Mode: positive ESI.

{"Title": "S1", "Pepmass": 246.1521, "peakList": [[81.069, 19, "C6H9+ loss of C6H15NO2S"], [91.050, 8], [109.097, 10], [110.103, 10], [116.074, 11], [123.115, 15], [133.099, 13], [151.114, 9], [161.003, 8], [180.981, 7], [186.877, 15], [192.139, 14, "C12H18NO+ loss of H6OS"], [200.163, 7], [222.859, 19], [222.916, 6], [227.105, 8], [229.125, 100, "C12H21O2S+ loss of NH3"], [230.126, 14], [233.940, 8], [235.039, 11], [235.090, 8], [242.091, 10]]}
Assignment: Ion formula probably C12H24NO2S+. It comes off at 4.9 min.

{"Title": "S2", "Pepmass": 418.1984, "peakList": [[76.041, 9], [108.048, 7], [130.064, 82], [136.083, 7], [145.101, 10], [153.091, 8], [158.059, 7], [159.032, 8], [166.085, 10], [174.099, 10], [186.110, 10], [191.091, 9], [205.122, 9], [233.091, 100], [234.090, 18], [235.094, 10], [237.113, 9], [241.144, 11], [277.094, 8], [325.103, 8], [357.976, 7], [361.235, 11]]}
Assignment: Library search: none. Tentative formulas, best first: C21H28N3O6+ (score 0.11, explains 80%). It comes off at 3.6 min.

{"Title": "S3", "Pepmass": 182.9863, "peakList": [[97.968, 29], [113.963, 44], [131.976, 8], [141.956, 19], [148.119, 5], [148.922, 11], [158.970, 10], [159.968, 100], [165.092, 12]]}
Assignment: Reads as inorganic or metal-containing ion. It comes off at 5.8 min.

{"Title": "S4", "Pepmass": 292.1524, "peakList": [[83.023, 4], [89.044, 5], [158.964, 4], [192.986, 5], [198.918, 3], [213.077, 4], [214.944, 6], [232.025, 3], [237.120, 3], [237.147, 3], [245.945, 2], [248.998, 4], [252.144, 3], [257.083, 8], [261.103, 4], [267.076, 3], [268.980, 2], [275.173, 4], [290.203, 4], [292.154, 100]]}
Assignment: Ion formula C14H23NNaO4+; adduct and structure open. Another ion of the same compound would help confirm this. It comes off at 4.4 min.

{"Title": "S5", "Pepmass": 216.1241, "peakList": [[76.039, 14, "C2H6NO2+ loss of C8H12O2"], [81.074, 3], [85.062, 2], [93.070, 2, "C7H9+ loss of C3H9NO4"], [99.080, 20, "C6H11O+ loss of C4H7NO3"], [123.078, 5], [131.068, 3], [142.090, 3], [146.043, 3], [155.061, 2], [156.112, 3], [159.107, 5], [170.116, 1], [171.123, 4], [171.929, 3], [198.111, 15, "C10H16NO3+ loss of H2O"], [199.118, 3], [202.038, 4], [216.123, 100, "C10H18NO4+ precursor"]]}
Assignment: Ion formula probably C10H18NO4+. It comes off at 3.6 min.

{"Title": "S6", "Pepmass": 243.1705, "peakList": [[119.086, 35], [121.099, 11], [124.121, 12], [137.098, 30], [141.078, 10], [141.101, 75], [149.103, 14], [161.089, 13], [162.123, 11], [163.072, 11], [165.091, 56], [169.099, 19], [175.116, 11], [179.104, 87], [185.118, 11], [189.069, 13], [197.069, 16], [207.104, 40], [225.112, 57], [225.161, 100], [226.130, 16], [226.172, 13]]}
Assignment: Ion C12H23N2O3+, likely [M+H]+ of C12H22N2O3; structure open. It comes off at 3.7 min.

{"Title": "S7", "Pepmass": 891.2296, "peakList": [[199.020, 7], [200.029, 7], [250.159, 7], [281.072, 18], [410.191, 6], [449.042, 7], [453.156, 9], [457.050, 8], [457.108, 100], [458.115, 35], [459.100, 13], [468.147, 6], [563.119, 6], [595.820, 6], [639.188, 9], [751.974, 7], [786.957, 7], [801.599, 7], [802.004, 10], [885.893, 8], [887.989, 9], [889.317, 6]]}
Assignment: Ion formula probably C42H44NaO20+. It comes off at 4.8 min.

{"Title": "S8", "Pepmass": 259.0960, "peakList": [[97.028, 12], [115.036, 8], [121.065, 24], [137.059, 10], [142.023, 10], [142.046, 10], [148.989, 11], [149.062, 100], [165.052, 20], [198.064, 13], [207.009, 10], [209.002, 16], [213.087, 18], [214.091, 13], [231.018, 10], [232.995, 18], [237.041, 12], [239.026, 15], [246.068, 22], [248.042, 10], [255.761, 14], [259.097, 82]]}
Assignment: Ion C15H15O4+, likely [M+H]+ of C15H14O4; structure open. Some main peaks are unassigned, so the spectrum may be mixed. It comes off at 4.8 min.

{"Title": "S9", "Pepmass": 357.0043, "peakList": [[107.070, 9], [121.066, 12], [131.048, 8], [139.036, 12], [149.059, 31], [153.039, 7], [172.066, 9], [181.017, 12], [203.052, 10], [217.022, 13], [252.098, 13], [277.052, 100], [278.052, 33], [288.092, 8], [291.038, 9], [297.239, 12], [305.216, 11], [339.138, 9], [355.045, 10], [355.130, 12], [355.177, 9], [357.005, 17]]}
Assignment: Ion formula C15H10NaO7S+; adduct and structure open. Another ion of the same compound would help confirm this. Some main peaks are unassigned, so the spectrum may be mixed. It comes off at 4.2 min.

{"Title": "S10", "Pepmass": 241.1067, "peakList": [[85.031, 6], [109.096, 8], [123.117, 10, "C9H15+ loss of C3H2O5"], [134.980, 5], [135.079, 21], [146.107, 4], [151.116, 8], [169.072, 9], [181.061, 7], [181.086, 100, "C10H13O3+ loss of C2H4O2"], [181.138, 7], [182.091, 10], [190.081, 7], [193.931, 6], [198.002, 6], [200.958, 7], [215.101, 6], [224.139, 7], [226.145, 8], [230.071, 7]]}
Assignment: Ion formula probably C12H17O5+. It comes off at 4.9 min.

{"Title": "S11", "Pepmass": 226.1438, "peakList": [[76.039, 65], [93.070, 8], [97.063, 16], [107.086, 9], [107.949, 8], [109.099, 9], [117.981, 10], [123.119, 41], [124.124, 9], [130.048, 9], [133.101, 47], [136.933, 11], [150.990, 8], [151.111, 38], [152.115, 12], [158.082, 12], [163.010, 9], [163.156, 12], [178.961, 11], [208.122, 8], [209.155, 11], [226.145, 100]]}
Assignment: Ion C12H20NO3+, likely [M+H]+ of C12H19NO3; structure open. It comes off at 5.7 min.

{"Title": "S12", "Pepmass": 869.2488, "peakList": [[121.063, 7], [149.060, 27, "C9H9O2+"], [151.063, 3], [165.062, 7], [205.007, 4], [213.097, 6, "C7H17O7+"], [241.087, 4], [256.039, 4], [259.056, 6], [259.098, 100, "C15H15O4+"], [260.098, 12], [301.092, 4, "C13H17O8+"], [329.060, 3], [351.111, 4], [435.132, 69], [436.136, 15], [441.181, 4], [451.927, 4], [743.902, 4], [758.065, 4], [763.701, 5], [839.470, 5]]}
Assignment: Ion formula probably C42H45O20+. It comes off at 4.8 min.

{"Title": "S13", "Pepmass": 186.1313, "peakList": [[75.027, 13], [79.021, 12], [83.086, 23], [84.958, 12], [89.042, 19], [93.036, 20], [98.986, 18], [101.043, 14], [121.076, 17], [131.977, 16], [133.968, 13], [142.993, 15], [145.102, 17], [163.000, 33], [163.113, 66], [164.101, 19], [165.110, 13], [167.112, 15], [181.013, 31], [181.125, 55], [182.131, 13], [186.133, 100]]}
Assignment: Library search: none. No confident formula. It comes off at 5.4 min.

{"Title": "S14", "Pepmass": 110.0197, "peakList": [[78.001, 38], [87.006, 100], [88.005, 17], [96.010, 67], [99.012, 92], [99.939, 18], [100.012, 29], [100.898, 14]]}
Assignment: Probably not a sample metabolite as such: magnesium adduct ion, MgC2H7O2Na+. It comes off at 5.2 min.

{"Title": "S15", "Pepmass": 452.1545, "peakList": [[137.000, 8], [141.012, 7], [149.030, 9], [149.060, 23, "C9H9O2+"], [150.060, 14], [165.057, 7], [189.011, 13], [237.160, 6], [259.041, 7], [259.096, 100, "C15H15O4+ loss of C6H11NO6"], [260.105, 12, "C18H14NO+ loss of C3H12O9"], [263.001, 6, "C8H7O10+ loss of C13H19N"], [278.955, 7], [316.905, 6], [332.053, 6], [361.166, 7, "C20H25O6+ loss of CHNO4"], [362.925, 7], [382.918, 6], [384.681, 8], [393.918, 6], [411.050, 8], [435.128, 25, "C21H23O10+ loss of NH3"]]}
Assignment: Ion C21H26NO10+, likely [M+NH4]+ of C21H22O10; structure open. A better scan would help confirm this. It comes off at 4.8 min.
Chance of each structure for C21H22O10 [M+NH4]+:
- CC(C(=O)c1ccc(OC2OC(C(=O)O)C(O)C(O)C2O)cc1O)c1ccc(O)cc1 0.16
- none of these 0.84

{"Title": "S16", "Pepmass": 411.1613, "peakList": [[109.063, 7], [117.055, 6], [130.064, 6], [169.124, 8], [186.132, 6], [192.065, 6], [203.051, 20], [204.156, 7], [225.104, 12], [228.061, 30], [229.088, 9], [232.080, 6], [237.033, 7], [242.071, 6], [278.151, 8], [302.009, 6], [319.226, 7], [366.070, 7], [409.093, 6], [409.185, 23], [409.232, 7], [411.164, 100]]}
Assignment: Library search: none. No confident formula. It comes off at 3.5 min.

{"Title": "S17", "Pepmass": 276.1268, "peakList": [[86.095, 11], [107.047, 20], [109.066, 21, "C7H9O+ loss of C5H13NO3S"], [115.051, 11], [120.081, 20, "C8H10N+ loss of C4H12O4S"], [125.100, 20], [128.070, 17, "C6H10NO2+ loss of C6H12O2S"], [135.080, 54, "C9H11O+ loss of C3H11NO3S"], [144.074, 13], [146.098, 14], [153.094, 12], [163.076, 66, "C10H11O2+ loss of C2H11NO2S"], [164.084, 26], [173.061, 13], [181.087, 30, "C10H13O3+ loss of C2H9NOS"], [199.096, 20, "C10H15O4+ loss of C2H7NS"], [229.002, 10], [249.876, 11], [251.136, 15], [259.100, 65, "C12H19O4S+ loss of NH3"], [270.034, 12], [276.124, 100, "C12H22NO4S+ precursor"]]}
Assignment: Ion formula probably C12H22NO4S+. It comes off at 3.5 min.

{"Title": "S18", "Pepmass": 203.1108, "peakList": [[81.070, 13, "C6H9+ loss of C4H10O2S"], [95.085, 11, "C7H11+ loss of C3H8O2S"], [97.081, 9], [97.101, 48, "C7H13+ loss of C3H6O2S"], [98.109, 12], [107.087, 24, "C8H11+ loss of C2H8O2S"], [116.975, 8], [125.097, 63, "C8H13O+ loss of C2H6OS"], [126.098, 8], [131.974, 7], [135.010, 6], [135.987, 8], [143.105, 33, "C8H15O2+ loss of C2H4S"], [143.997, 5], [144.052, 7], [174.057, 14], [181.016, 8], [182.020, 7], [185.070, 8], [203.111, 100, "C10H19O2S+ precursor"]]}
Assignment: Ion formula probably C10H19O2S+. A better scan would help confirm this. It comes off at 4.3 min.

{"Title": "S19", "Pepmass": 433.1372, "peakList": [[125.098, 11], [131.049, 13, "C9H7O+"], [144.089, 19], [171.093, 14], [175.007, 11], [185.043, 13], [198.017, 12], [208.073, 15, "C12H11NNaO+"], [228.019, 14], [228.065, 100, "C13H10NO3+"], [246.070, 23], [280.047, 11], [280.104, 16], [290.971, 14], [322.066, 12, "C16H13NNaO5+ loss of C6H9NO"], [330.027, 11], [375.146, 14], [389.190, 16], [389.964, 13], [410.020, 11], [413.189, 15], [431.201, 15]]}
Assignment: Ion C22H22N2NaO6+, likely [2M+Na]+ of C11H11NO3; structure open. Another ion of the same compound would help confirm this. It comes off at 4.1 min.

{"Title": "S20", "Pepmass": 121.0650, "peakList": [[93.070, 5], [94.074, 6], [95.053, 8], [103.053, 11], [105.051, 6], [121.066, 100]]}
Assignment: Ion formula C8H9O+; adduct and structure open. It comes off at 3.7 min.

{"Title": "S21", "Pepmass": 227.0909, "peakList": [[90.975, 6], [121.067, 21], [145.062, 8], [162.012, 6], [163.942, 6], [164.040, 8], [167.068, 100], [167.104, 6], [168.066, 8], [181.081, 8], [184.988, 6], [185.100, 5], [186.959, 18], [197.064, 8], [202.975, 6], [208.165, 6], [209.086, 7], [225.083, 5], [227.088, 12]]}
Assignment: Ion formula probably C11H15O5+. Some main peaks are unassigned, so the spectrum may be mixed. It comes off at 4.5 min.

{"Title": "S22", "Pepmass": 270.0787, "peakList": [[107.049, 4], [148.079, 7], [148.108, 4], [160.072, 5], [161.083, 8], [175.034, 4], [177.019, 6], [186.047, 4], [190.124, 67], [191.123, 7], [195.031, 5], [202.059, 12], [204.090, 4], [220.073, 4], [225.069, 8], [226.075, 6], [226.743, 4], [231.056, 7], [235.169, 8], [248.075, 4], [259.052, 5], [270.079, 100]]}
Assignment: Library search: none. Tentative formulas, best first: C12H16NO4S+ (score 0.20, explains 42%). It comes off at 3.7 min.

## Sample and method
Organism: Mus musculus
MS platform: Bruker impact HD (Q-TOF)
Preparation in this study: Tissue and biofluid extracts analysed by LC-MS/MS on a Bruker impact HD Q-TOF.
Material: urine
Treatment: poly(I:C) (maternal immune stimulation)
Time: embryonic day 17.5
Dataset: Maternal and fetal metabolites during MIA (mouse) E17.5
